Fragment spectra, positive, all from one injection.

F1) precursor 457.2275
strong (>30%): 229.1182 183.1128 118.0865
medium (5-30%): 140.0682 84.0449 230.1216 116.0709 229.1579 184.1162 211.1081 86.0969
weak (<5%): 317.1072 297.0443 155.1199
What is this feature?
Tentative composition C20H33N4O8+. Retention time: 1.0 min.
Annotated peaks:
  84.0449 C4H6NO+
  86.0969 C5H12N+
  116.0709 C5H10NO2+
  118.0865 C5H12NO2+
  183.1128 C9H15N2O2+
  211.1081 C10H15N2O3+
  229.1182 C10H17N2O4+
  229.1579 C16H21O+

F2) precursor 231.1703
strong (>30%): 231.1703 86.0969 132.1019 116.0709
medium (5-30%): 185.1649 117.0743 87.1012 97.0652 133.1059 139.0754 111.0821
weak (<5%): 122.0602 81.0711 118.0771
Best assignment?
C11H23N2O3+; most likely C11H22N2O3 as [M+H]+. No structure assigned. Retention time: 1.2 min.
Annotated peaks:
  86.0969 C5H12N+
  97.0652 C6H9O+
  116.0709 C5H10NO2+
  122.0602 C7H8NO+
  132.1019 C6H14NO2+
  139.0754 C8H11O2+
  185.1649 C10H21N2O+
  231.1703 precursor
Candidates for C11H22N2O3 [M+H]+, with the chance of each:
  Valylleucine, CC(C)CC(NC(=O)C(N)C(C)C)C(=O)O, p=0.25
  ValylIsoleucine, CCC(C)C(NC(=O)C(N)C(C)C)C(=O)O, p=0.11
  Leucylvaline, CC(C)CC(N)C(=O)NC(C(=O)O)C(C)C, p=0.04
  other, p=0.60

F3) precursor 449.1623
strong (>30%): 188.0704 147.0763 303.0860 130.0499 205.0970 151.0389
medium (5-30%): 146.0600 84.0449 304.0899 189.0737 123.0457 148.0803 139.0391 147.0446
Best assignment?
Ranked ion formulas (unconfirmed): C15H25N6O10+, score 0.13. Low-mass fragments fit 147.0763 C5H11N2O3+, 139.0391 C7H7O3+, 130.0499 C5H8NO3+, 84.0449 C4H6NO+. Retention time: 1.1 min.

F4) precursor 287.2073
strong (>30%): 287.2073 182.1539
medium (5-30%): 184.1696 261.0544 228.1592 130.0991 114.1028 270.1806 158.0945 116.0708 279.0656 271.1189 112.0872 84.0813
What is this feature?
Mass differences fit NH3 to 270.1806. Low-mass fragments fit 116.0708 C5H10NO2+, 84.0813 C5H10N+. Retention time: 1.1 min.

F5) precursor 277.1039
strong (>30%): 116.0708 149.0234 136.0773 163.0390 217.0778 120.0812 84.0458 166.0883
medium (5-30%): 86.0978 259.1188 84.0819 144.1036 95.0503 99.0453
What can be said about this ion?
Low-mass fragments fit 116.0708 C5H10NO2+. Retention time: 1.0 min.

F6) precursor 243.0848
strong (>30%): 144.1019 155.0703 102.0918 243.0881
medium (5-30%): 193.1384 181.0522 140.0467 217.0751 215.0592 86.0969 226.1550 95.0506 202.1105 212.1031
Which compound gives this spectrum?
Low-mass fragments fit 155.0703 C8H11O3+. Retention time: 1.2 min.

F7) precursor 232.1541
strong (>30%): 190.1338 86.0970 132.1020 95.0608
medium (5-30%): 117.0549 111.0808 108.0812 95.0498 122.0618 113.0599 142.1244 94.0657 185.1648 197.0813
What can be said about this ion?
Tentative composition C11H22NO4+. Retention time: 1.3 min.

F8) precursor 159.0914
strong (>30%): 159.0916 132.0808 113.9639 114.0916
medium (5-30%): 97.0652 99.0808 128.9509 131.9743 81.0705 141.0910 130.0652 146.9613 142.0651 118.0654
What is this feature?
Composition C10H11N2+; not identified further. A better scan would help confirm this. Retention time: 1.1 min.

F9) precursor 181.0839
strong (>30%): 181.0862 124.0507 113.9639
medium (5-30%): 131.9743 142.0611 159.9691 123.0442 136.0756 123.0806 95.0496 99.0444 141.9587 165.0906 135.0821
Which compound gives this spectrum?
Low-mass fragments fit 142.0611 C5H8N3O2+, 124.0507 C5H6N3O+, 123.0442 C7H7O2+, 99.0444 C5H7O2+. Retention time: 1.1 min.

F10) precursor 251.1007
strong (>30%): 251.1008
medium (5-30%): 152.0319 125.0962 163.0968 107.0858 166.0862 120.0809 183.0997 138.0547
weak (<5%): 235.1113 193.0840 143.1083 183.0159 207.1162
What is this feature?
Low-mass fragments fit 120.0809 C8H10N+. Often a marker: 120.0809 (phenylalanine immonium); isomers are possible. Retention time: 1.0 min.

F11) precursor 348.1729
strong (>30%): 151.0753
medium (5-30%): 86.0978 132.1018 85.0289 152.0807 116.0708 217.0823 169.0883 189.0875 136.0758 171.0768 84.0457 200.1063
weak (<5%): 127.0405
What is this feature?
Low-mass fragments fit 136.0758 C8H10NO+, 116.0708 C5H10NO2+, 85.0289 C4H5O2+. Retention time: 1.1 min.

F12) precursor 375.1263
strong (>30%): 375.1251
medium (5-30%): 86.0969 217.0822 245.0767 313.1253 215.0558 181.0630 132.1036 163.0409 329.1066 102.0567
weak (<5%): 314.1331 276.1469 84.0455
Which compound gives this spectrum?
Low-mass fragments fit 86.0969 C5H12N+. Often a marker: 86.0969 (leucine or isoleucine immonium); isomers are possible. Retention time: 1.2 min.

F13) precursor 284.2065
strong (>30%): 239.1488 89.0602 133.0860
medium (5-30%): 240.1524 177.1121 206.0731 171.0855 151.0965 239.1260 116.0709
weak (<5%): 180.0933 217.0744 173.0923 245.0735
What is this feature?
C12H30NO6+; most likely C12H26O6 as [M+NH4]+. No structure assigned. A better scan would help confirm this. Retention time: 1.0 min.
Annotated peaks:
  89.0602 C4H9O2+
  133.0860 C6H13O3+
  151.0965 C6H15O4+
  239.1488 C10H23O6+
Candidates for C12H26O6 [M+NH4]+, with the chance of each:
  3,6,9,12,15-Pentaoxaheptadecan-1-ol, CCOCCOCCOCCOCCOCCO, p=0.44
  other, p=0.56

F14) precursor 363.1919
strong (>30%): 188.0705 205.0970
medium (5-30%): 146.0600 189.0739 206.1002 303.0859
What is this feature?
Tentative composition C19H27N2O5+. Retention time: 1.1 min.
Annotated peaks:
  146.0600 C9H8NO+
  188.0705 C11H10NO2+
  205.0970 C11H13N2O2+

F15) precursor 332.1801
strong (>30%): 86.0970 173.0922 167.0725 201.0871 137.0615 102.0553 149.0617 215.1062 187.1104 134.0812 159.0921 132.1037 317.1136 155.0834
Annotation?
Tentative composition C14H26N3O6+. Retention time: 1.2 min.
Annotated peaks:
  86.0970 C5H12N+
  102.0553 C4H8NO2+
  134.0812 C5H12NO3+
  159.0921 C10H11N2+
  167.0725 C12H9N+•
  173.0922 C7H13N2O3+
  187.1104 C11H13N3+•
  201.0871 C8H13N2O4+
  215.1062 C12H13N3O+•

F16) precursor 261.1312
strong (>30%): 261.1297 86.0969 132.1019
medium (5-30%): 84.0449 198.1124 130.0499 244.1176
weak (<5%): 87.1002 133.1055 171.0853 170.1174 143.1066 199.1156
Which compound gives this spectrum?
Low-mass fragments fit 132.1019 C6H14NO2+, 86.0969 C5H12N+, 84.0449 C4H6NO+. Often a marker: 86.0969 (leucine or isoleucine immonium), 84.0449 (glutamate or glutamine fragment); isomers are possible. Retention time: 1.0 min.

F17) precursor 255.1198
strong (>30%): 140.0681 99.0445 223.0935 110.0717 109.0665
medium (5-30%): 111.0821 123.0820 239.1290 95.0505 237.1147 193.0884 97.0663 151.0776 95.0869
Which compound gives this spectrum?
Mass differences fit CH4O to 223.0935. Low-mass fragments fit 99.0445 C5H7O2+. Retention time: 1.3 min.

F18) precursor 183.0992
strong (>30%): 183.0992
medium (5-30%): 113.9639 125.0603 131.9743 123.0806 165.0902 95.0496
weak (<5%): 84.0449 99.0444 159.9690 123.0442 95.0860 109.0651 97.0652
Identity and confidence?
Low-mass fragments fit 125.0603 C7H9O2+, 123.0442 C7H7O2+, 109.0651 C7H9O+. Retention time: 1.1 min.

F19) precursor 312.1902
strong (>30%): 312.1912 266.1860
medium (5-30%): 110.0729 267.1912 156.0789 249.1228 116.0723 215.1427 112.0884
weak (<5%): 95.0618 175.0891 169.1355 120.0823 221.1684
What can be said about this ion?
C15H26N3O4+; most likely C15H25N3O4 as [M+H]+. No structure assigned. A better scan would help confirm this. Retention time: 1.2 min.
Annotated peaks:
  249.1228 C13H17N2O3+
  266.1860 C14H24N3O2+
  312.1912 precursor
Candidates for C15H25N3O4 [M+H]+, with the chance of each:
  CCCCCC1OC(O)CC1n1cnc(CC(N)C(=O)O)c1, p=0.07
  O=C(CCCCCCCCO)NC(Cc1cnc[nH]1)C(=O)O (in silico), p=0.05
  other, p=0.88

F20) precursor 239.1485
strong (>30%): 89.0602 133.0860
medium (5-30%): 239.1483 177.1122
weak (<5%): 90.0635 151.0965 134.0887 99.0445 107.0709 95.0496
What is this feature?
Likely pentaethylene glycol, OCCOCCOCCOCCOCCO (C10H22O6, [M+H]+). Retention time: 1.0 min.
Annotated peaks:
  89.0602 C4H9O2+
  133.0860 C6H13O3+
  177.1122 C8H17O4+
  239.1483 precursor
Candidates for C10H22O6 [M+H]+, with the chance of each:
  pentaethylene glycol, OCCOCCOCCOCCOCCO, p=0.78
  other, p=0.22

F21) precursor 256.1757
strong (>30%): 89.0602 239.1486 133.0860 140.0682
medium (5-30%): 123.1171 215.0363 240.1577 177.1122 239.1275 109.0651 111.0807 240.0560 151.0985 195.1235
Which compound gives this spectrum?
Likely pentaethylene glycol, OCCOCCOCCOCCOCCO (C10H22O6, [M+NH4]+). Retention time: 1.0 min.
Annotated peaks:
  89.0602 C4H9O2+
  109.0651 C7H9O+
  111.0807 C7H11O+
  123.1171 C9H15+
  133.0860 C6H13O3+
  177.1122 C8H17O4+
  195.1235 C8H19O5+
  239.1486 C10H23O6+
Candidates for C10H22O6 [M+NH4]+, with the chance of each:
  pentaethylene glycol, OCCOCCOCCOCCOCCO, p=0.79
  other, p=0.21

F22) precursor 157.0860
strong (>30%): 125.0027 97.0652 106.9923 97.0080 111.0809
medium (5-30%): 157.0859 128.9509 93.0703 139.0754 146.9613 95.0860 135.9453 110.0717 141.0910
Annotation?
C8H13O3+; most likely C8H12O3 as [M+H]+. No structure assigned. Much of the strong signal is not assigned to this ion. Retention time: 1.3 min.

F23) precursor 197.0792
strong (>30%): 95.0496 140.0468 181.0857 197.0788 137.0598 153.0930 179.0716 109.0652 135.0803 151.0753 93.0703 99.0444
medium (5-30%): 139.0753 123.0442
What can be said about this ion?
Tentative composition C8H14NaO4+. The call may need more than this one scan. Retention time: 1.3 min.
Annotated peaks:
  93.0703 C7H9+
  95.0496 C6H7O+
  99.0444 C5H7O2+
  109.0652 C7H9O+
  123.0442 C7H7O2+
  137.0598 C8H9O2+
  139.0753 C8H11O2+
  197.0788 precursor

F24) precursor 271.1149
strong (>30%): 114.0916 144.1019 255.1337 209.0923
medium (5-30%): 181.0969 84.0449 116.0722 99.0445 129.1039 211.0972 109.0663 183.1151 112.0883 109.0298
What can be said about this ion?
Low-mass fragments fit 114.0916 C6H12NO+, 99.0445 C5H7O2+. Retention time: 1.1 min.

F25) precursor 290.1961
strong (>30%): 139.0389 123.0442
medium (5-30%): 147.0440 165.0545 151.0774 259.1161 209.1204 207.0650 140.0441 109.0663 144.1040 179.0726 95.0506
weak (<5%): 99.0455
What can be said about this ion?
Tentative composition C14H28NO5+. The call may need more than this one scan. Retention time: 1.3 min.
Annotated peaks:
  123.0442 C7H7O2+
  139.0389 C7H7O3+
  147.0440 C9H7O2+

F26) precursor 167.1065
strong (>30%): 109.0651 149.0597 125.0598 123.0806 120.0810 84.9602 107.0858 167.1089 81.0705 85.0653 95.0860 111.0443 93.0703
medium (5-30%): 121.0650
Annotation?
Mass differences fit C3H6 to 125.0598, C2H6O to 121.0650, C4H8 to 111.0443, C2H4O2 to 107.0858. Low-mass fragments fit 125.0598 C7H9O2+, 121.0650 C8H9O+, 120.0810 C8H10N+, 111.0443 C6H7O2+, 109.0651 C7H9O+, 107.0858 C8H11+, 95.0860 C7H11+, 93.0703 C7H9+, 85.0653 C5H9O+, 81.0705 C6H9+. Often a marker: 120.0810 (phenylalanine immonium); isomers are possible. Retention time: 1.1 min.

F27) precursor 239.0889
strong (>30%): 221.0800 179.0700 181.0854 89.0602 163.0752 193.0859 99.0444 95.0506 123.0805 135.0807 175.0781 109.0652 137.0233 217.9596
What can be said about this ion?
Tentative composition C12H15O5+. Retention time: 1.3 min.

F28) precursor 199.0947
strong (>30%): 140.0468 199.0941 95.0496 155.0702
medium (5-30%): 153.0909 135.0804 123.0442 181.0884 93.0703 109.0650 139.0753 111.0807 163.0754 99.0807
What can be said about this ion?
Low-mass fragments fit 135.0804 C9H11O+, 123.0442 C7H7O2+, 99.0807 C6H11O+. Retention time: 1.1 min.

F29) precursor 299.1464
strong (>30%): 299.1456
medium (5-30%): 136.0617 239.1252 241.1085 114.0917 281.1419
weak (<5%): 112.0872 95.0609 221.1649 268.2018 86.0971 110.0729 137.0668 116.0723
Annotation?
Tentative composition C11H19N6O4+. A better scan would help confirm this. Retention time: 1.1 min.
Annotated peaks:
  86.0971 C5H12N+
  95.0609 C5H7N2+
  112.0872 C5H10N3+
  114.0917 C6H12NO+
  136.0617 C5H6N5+
  239.1252 C9H15N6O2+
  299.1456 precursor

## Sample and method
Organism: Homo sapiens
Acquired on: Q Exactive
Material: skin swab
Data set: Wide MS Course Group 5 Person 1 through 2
